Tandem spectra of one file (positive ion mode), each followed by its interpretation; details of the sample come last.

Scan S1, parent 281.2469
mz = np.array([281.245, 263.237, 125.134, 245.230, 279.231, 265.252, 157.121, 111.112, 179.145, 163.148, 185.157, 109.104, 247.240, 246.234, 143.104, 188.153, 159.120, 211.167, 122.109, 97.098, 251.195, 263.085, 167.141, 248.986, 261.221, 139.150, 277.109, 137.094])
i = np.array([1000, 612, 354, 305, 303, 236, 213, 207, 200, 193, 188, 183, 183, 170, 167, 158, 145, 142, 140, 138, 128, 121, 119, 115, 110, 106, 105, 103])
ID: Composition C18H33O2+; not identified further. It comes off at 6.5 min.

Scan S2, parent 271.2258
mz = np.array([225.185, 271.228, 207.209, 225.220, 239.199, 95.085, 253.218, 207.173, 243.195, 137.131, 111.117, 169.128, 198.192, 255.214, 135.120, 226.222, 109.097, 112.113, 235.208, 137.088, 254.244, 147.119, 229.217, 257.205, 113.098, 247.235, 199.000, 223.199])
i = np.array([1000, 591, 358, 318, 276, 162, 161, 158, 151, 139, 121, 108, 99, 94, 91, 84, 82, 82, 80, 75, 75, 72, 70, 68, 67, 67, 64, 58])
ann = ["C14H25O2+ (C2H6O lost)", "C16H31O3+ precursor", "C15H27+ (CH2O2 + H2O lost)", "C15H29O+ (CH2O2 lost)", "C15H27O2+ (CH4O lost)", "C7H11+", "", "C14H23O+ (C2H8O2 lost)", "C14H27O3+ (C2H4 lost)", "C10H17+", "C8H15+", "", "", "", "", "", "", "", "", "", "", "", "C14H29O2+ (C2H2O lost)", "", "", "", "", ""]
ID: Likely formula C16H30O3 ([M+H]+, ion C16H31O3+). Estimated probability 0.71. It comes off at 6.5 min.

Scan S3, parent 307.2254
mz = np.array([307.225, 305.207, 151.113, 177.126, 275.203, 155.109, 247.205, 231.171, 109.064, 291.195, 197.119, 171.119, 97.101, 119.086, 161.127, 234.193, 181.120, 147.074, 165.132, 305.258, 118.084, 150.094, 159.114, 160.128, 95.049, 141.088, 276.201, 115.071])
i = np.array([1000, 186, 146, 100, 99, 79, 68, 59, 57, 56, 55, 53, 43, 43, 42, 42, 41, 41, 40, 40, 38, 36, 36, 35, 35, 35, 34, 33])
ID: Composition C19H31O3+; not identified further. It comes off at 6.5 min.

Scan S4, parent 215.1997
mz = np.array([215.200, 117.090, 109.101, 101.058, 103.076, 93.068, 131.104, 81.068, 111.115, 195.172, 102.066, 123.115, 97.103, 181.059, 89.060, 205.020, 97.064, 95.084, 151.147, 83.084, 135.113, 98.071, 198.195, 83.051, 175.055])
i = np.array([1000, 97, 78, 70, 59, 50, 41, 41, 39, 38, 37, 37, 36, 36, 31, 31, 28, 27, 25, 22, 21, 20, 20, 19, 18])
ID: Tentatively Methyl laurate, CCCCCCCCCCCC(=O)OC or a related isomer (C13H26O2, [M+H]+). It comes off at 6.5 min.

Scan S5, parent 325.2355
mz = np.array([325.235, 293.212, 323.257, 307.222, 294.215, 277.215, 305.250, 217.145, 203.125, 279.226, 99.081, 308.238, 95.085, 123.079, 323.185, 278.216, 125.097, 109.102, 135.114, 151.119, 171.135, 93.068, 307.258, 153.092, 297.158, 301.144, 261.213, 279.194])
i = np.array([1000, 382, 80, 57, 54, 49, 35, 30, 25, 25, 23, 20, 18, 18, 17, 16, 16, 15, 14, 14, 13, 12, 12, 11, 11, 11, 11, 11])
ann = ["C19H33O4+ precursor", "C18H29O3+ (CH4O lost)", "", "", "", "C18H29O2+ (CH4O2 lost)", "", "", "", "", "C6H11O+", "", "C7H11+", "C8H11O+", "", "", "C8H13O+", "C8H13+", "", "", "", "", "", "", "", "", "", ""]
ID: Best ion formula, uncertain: C19H33O4+. Estimated probability 0.74. It comes off at 6.6 min.

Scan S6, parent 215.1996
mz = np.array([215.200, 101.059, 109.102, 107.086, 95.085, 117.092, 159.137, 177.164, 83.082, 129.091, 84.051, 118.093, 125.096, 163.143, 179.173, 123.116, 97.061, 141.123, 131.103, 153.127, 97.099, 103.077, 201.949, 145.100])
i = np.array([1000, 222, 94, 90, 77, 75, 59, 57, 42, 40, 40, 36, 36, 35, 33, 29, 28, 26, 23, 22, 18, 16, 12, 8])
ann = ["C13H27O2+ precursor", "C5H9O2+", "C8H13+", "C8H11+", "C7H11+", "C6H13O2+ (C7H14 lost)", "C9H19O2+ (C4H8 lost)", "", "", "C7H13O2+ (C6H14 lost)", "", "", "", "", "", "", "", "", "", "C10H17O+ (C3H10O lost)", "", "", "", ""]
ID: Likely formula C13H26O2 ([M+H]+, ion C13H27O2+). Estimated probability 0.87. It comes off at 6.6 min.
Chance of each structure for C13H26O2 [M+H]+: Methyl laurate, CCCCCCCCCCCC(=O)OC: 0.15 | methyl 4,9-dimethyldecanoate, COC(=O)CCC(C)CCCCC(C)C: 0.04 | something else: 0.81

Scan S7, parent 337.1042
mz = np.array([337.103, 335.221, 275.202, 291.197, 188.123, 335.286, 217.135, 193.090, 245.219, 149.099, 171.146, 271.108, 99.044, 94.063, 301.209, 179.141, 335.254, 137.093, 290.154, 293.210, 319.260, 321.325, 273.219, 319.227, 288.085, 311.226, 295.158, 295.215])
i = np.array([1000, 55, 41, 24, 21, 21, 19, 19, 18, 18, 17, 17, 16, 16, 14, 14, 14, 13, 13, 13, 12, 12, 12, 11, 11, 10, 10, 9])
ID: Composition C18H18NaO5+; not identified further. This ion alone may not settle the call. It comes off at 6.6 min.

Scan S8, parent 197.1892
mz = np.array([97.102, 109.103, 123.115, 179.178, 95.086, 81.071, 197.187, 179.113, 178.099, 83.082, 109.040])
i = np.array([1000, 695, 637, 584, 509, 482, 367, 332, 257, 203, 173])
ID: Composition C13H25O+; not identified further. This scan alone may not settle the call. It comes off at 6.6 min.

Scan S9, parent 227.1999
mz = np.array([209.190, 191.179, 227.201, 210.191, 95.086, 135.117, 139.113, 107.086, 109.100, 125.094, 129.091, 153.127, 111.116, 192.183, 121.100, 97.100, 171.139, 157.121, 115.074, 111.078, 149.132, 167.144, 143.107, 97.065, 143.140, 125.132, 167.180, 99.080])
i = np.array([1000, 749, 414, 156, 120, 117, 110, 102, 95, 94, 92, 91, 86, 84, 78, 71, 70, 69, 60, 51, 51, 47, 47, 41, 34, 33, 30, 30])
ann = ["C14H25O+ (H2O lost)", "C14H23+ (2 H2O lost)", "C14H27O2+ precursor", "", "C7H11+", "", "", "C8H11+", "C8H13+", "", "C7H13O2+ (C7H14 lost)", "C10H17O+ (C4H10O lost)", "C8H15+", "", "C9H13+", "C7H13+", "C10H19O2+ (C4H8 lost)", "C9H17O2+ (C5H10 lost)", "C6H11O2+", "", "C11H17+ (C3H10O2 lost)", "C11H19O+ (C3H8O lost)", "C8H15O2+ (C6H12 lost)", "C6H9O+", "", "", "", ""]
ID: Tentatively delta-Tetradecalactone, CCCCCCCCCC1CCCC(=O)O1 or a related isomer (C14H26O2, [M+H]+). Likely class: Lactones. Estimated probability 0.51. It comes off at 6.6 min.
Chance of each structure for C14H26O2 [M+H]+: delta-Tetradecalactone, CCCCCCCCCC1CCCC(=O)O1: 0.36 | gamma-Tetradecalactone, CCCCCCCCCCC1CCC(=O)O1: 0.07 | 8-heptyloxocan-2-one, CCCCCCCC1CCCCCC(=O)O1: 0.04 | something else: 0.53

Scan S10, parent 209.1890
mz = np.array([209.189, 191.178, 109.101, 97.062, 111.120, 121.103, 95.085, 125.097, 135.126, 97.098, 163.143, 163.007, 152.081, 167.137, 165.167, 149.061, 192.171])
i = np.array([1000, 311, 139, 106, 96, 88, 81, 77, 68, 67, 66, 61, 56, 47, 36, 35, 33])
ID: Likely formula C14H24O ([M+H]+, ion C14H25O+). It comes off at 6.6 min.

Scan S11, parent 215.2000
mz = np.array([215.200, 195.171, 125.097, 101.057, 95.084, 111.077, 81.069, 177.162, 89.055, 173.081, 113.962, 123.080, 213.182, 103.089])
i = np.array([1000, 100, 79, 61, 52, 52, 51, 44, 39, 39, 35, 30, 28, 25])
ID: Likely formula C13H26O2 ([M+H]+, ion C13H27O2+). It comes off at 6.6 min.

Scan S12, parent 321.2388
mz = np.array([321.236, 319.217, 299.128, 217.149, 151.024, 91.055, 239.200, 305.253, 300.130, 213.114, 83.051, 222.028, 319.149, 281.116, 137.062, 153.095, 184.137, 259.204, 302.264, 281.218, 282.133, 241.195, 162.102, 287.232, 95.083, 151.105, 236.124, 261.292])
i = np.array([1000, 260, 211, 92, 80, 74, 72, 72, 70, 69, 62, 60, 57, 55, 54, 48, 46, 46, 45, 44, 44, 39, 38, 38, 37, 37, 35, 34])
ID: Best ion formula, uncertain: C18H34NaO3+. This scan alone may not settle the call. It comes off at 6.6 min.

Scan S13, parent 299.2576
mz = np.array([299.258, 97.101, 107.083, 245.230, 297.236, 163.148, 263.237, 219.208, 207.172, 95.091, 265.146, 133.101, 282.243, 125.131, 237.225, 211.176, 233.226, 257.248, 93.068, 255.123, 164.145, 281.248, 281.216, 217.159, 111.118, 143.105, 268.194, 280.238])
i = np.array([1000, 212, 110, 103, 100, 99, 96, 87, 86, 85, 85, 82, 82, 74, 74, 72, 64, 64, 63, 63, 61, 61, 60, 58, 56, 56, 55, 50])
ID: Composition C18H35O3+; not identified further. It comes off at 6.6 min.

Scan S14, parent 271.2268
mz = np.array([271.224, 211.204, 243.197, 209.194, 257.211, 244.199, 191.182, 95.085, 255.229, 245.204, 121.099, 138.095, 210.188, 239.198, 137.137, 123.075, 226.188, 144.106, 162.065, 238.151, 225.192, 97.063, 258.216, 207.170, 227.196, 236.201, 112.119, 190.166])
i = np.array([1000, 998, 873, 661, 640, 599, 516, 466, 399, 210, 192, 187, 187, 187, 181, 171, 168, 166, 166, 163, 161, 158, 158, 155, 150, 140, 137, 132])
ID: Best ion formula, uncertain: C16H31O3+. It comes off at 6.6 min.

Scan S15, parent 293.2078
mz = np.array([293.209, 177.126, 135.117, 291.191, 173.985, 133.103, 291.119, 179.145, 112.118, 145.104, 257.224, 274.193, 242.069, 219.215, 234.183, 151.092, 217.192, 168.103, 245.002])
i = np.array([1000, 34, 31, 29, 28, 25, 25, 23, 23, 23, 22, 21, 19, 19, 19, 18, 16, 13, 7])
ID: Best ion formula, uncertain: C18H29O3+. This scan alone may not settle the call. It comes off at 6.6 min.

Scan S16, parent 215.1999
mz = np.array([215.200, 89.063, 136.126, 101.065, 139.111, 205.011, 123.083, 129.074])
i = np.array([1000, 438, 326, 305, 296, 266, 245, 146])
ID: Composition C13H27O2+; not identified further. This scan alone may not settle the call. Much of the strong signal is not assigned to this ion. It comes off at 6.6 min.

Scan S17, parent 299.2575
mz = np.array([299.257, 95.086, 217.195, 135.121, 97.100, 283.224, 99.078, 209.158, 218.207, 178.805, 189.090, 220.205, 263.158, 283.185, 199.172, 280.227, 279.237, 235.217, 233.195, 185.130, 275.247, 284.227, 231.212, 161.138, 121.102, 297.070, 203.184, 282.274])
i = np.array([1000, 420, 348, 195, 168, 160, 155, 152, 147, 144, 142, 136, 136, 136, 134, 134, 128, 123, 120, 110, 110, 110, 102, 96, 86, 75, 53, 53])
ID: Composition C18H35O3+; not identified further. It comes off at 6.6 min.

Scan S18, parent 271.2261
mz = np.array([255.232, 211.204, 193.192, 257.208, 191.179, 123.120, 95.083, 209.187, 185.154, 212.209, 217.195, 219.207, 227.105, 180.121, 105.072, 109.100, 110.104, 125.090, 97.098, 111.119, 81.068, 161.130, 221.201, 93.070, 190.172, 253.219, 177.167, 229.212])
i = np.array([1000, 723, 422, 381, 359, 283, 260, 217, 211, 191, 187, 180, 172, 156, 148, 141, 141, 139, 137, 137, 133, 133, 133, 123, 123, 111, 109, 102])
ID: Composition C16H31O3+; not identified further. It comes off at 6.7 min.

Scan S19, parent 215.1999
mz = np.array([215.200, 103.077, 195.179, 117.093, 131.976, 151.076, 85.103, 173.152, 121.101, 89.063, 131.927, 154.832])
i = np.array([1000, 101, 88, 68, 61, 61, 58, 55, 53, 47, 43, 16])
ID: Likely formula C13H26O2 ([M+H]+, ion C13H27O2+). It comes off at 6.7 min.

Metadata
Sample origin: Homo sapiens
MS platform: maXis
Preparation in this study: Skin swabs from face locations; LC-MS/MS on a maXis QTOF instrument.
Sample: material: facial skin swab; treatment: Colgate facial cleanser; time: day 1, 8 hours after first use
Project: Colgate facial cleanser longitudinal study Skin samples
